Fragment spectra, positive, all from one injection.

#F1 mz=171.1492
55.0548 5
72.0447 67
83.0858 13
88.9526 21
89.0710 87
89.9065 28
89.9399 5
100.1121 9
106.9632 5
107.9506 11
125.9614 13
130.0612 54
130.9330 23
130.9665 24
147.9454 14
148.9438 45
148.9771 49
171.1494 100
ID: C9H19N2O+; most likely C9H18N2O as [M+H]+. No structure assigned. Some main peaks are unassigned, so the spectrum may be mixed. Retention time: 603 s.

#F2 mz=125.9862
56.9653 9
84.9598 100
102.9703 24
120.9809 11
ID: Probably not a sample metabolite as such: calcium adduct ion, CaC3H4NO2+. Estimated probability 0.65. Retention time: 609 s.

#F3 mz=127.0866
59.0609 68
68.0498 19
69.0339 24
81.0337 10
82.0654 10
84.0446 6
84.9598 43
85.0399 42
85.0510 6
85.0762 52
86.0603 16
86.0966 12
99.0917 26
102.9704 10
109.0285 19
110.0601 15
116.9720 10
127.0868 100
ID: C6H11N2O+; most likely C6H10N2O as [M+H]+. No structure assigned. Estimated probability 0.86. Retention time: 596 s.
Ranked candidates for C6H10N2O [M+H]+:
  2,4-dimethyl-4,5-dihydro-1H-pyrimidin-6-one, CC1=NC(C)CC(=O)N1: 0.34
  2-methyl-1,4,5,6-tetrahydro-1,3-diazepin-7-one, CC1=NCCCC(=O)N1: 0.05
  CC=CC(=O)NC(C)=N (in silico): 0.03
  none of these: 0.58
Assigned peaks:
  59.0609: C2H7N2+ loss of C4H4O
  68.0498: C4H6N+ loss of C2H5NO
  69.0339: C4H5O+ loss of C2H6N2
  81.0337: C5H5O+ loss of CH6N2
  82.0654: C5H8N+ loss of CH3NO
  84.0446: C4H6NO+ loss of C2H5N
  85.0399: C3H5N2O+ loss of C3H6
  85.0762: C4H9N2+ loss of C2H2O
  86.0603: C4H8NO+ loss of C2H3N
  99.0917: C5H11N2+ loss of CO
  110.0601: C6H8NO+ loss of NH3
  127.0868: C6H11N2O+ precursor

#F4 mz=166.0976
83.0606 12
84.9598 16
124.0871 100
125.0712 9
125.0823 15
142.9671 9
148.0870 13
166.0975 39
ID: C8H12N3O+; most likely C8H11N3O as [M+H]+. No structure assigned. Estimated probability 0.87. Retention time: 593 s.
Ranked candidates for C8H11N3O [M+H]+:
  N-(2,5-dimethylpyrimidin-4-yl)acetamide, CC(=O)Nc1nc(C)ncc1C (in silico): 0.09
  CC(=O)Nc1cnc(C)nc1C (in silico): 0.04
  CC(=O)Nc1nc(C)cnc1C (in silico): 0.04
  none of these: 0.83
Assigned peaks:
  83.0606: C4H7N2+ loss of C4H5NO
  124.0871: C6H10N3+ loss of C2H2O
  125.0712: C6H9N2O+ loss of C2H3N
  148.0870: C8H10N3+ loss of H2O
  166.0975: C8H12N3O+ precursor

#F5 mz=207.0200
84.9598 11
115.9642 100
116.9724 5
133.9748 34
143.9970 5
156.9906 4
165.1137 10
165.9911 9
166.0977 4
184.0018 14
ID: Likely inorganic or metal-containing ion. A better scan would help confirm this. Estimated probability 0.72. Retention time: 597 s.

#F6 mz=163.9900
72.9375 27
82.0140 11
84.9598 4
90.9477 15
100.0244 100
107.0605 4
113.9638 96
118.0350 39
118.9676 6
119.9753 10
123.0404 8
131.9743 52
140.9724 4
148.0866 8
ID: Probably not a sample metabolite as such: iron adduct ion, FeC5H6N3+. Estimated probability 0.89. Retention time: 610 s.

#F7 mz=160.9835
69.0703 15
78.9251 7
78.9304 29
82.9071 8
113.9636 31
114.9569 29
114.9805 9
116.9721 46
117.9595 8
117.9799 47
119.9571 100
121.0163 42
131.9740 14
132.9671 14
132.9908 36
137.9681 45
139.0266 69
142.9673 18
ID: Likely inorganic or metal-containing ion. Estimated probability 0.80. Retention time: 598 s.

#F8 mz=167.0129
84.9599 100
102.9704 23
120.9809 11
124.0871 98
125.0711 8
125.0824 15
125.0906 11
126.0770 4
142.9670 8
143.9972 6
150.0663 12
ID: Probably not a sample metabolite as such: calcium adduct ion, CaC5H7N2O2+. A better scan would help confirm this. Estimated probability 0.87. Retention time: 595 s.

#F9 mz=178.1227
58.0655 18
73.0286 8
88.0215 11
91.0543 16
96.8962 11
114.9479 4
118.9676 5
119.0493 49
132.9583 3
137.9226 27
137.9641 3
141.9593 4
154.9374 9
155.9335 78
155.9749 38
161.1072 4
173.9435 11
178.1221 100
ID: Tentative composition C11H16NO+. Retention time: 600 s.

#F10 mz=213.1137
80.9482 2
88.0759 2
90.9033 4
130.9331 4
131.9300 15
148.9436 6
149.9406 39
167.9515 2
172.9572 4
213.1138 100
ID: Likely inorganic or metal-containing ion. Estimated probability 0.80. Retention time: 595 s.

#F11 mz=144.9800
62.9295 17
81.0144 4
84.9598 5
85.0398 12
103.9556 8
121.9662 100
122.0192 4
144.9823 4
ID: Likely inorganic or metal-containing ion. A better scan would help confirm this. Estimated probability 0.75. Retention time: 607 s.

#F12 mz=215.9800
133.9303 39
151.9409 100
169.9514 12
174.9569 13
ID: Likely inorganic or metal-containing ion. Estimated probability 0.80. Retention time: 599 s.

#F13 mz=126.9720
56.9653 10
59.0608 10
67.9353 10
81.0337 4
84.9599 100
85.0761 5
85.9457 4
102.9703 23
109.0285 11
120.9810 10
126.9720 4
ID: Likely inorganic or metal-containing ion. A better scan would help confirm this. Estimated probability 0.78. Retention time: 607 s.

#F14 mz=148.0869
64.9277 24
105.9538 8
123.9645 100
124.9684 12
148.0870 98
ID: Tentative composition C8H10N3+. Possibly formed in the source. Some main peaks are unassigned, so the spectrum may be mixed. Retention time: 594 s.

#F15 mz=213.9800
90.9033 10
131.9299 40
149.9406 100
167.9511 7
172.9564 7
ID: Likely inorganic or metal-containing ion. Estimated probability 0.80. Retention time: 609 s.

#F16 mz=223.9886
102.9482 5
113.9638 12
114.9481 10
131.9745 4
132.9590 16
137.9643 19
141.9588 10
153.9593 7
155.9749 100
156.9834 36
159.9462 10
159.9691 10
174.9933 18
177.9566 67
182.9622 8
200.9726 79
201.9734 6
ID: Likely inorganic or metal-containing ion. Estimated probability 0.80. Retention time: 594 s.

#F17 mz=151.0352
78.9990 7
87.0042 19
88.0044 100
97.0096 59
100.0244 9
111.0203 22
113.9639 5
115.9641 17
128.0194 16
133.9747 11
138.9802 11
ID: Probably not a sample metabolite as such: magnesium adduct ion, MgC5H7N2O2+. A better scan would help confirm this. Estimated probability 0.80. Retention time: 595 s.

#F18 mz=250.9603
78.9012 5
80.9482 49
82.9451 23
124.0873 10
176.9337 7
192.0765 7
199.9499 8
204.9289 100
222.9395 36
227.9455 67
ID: Likely inorganic or metal-containing ion. Estimated probability 0.80. Retention time: 595 s.

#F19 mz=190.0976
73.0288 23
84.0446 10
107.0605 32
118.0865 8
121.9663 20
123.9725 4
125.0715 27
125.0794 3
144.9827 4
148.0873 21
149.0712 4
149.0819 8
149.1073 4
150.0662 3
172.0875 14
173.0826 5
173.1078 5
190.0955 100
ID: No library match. No formula scored well. Precursor loses H2O to 172.0875, C2H2O to 148.0873. Retention time: 592 s.

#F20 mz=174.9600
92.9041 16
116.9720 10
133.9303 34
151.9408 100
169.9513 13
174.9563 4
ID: Likely inorganic or metal-containing ion. Estimated probability 0.80. Retention time: 596 s.

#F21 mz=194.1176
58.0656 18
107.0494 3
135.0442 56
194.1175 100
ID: [M]+ of C11H16NO2; best candidate, uncertain: (4-carboxyphenyl)methyl-trimethylazanium, C[N+](C)(C)Cc1ccc(C(=O)O)cc1. Estimated probability 0.58. Retention time: 593 s.
Ranked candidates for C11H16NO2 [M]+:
  (4-carboxyphenyl)methyl-trimethylazanium, C[N+](C)(C)Cc1ccc(C(=O)O)cc1: 0.58
  (3-carboxyphenyl)methyl-trimethylazanium, C[N+](C)(C)Cc1cccc(C(=O)O)c1: 0.06
  none of these: 0.36
Assigned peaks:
  58.0656: C3H8N+ loss of C8H8O2
  107.0494: C7H7O+ loss of C4H9NO
  135.0442: C8H7O2+ loss of C3H9N
  194.1175: C11H16NO2+ precursor

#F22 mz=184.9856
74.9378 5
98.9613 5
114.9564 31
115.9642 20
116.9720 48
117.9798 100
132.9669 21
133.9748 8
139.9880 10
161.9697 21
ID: Likely inorganic or metal-containing ion. Estimated probability 0.80. Retention time: 596 s.

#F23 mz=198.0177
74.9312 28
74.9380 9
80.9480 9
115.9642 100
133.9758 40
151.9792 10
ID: Likely inorganic or metal-containing ion. Estimated probability 0.80. Retention time: 599 s.

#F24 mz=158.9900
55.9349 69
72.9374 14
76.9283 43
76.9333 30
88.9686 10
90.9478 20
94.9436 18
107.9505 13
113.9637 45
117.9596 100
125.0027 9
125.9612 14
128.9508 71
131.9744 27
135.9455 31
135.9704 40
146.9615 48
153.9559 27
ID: Likely inorganic or metal-containing ion. Estimated probability 0.80. Retention time: 608 s.

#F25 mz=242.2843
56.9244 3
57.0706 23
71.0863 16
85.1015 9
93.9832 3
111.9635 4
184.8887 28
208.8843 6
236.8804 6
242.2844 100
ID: Ion formula C16H36N+; adduct and structure open. Retention time: 598 s.

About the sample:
Instrument: Q Exactive
Method: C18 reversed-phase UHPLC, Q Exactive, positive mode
Run type: blank
Project: EMP 500 Metabolomics
Accession: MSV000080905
